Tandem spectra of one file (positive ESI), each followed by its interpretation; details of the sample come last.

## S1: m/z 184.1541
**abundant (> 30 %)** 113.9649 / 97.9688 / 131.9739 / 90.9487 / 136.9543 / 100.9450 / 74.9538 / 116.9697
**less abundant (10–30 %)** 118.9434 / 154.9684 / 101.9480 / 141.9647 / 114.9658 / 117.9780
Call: Likely inorganic or metal-containing ion. A better scan would help confirm this. (p = 0.78). Retention time: 6.8 min.

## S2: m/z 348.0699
**abundant (> 30 %)** 136.0626
**less abundant (10–30 %)** 119.0344 [C4H7O4+] / 137.0490 / 188.9254
**low abundance (≤ 10 %)** 254.8520 / 284.0336 / 95.0853 [C7H11+] / 137.0759 / 216.9853 / 202.0322 / 235.9149 / 145.0694 / 180.8846 / 147.9477
Call: Ion C10H15N5O7P+, likely [M+H]+ of C10H14N5O7P; structure open. (p = 0.90). Retention time: 6.8 min.

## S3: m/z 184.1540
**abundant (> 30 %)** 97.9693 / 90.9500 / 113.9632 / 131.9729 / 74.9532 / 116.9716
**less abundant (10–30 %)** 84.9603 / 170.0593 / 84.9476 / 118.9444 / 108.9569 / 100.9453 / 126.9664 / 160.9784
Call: Likely inorganic or metal-containing ion. A better scan would help confirm this. (p = 0.78). Retention time: 6.8 min.

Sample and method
Species: Mus musculus
Instrument: maXis
Health: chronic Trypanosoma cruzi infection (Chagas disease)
Material: heart tissue
Title: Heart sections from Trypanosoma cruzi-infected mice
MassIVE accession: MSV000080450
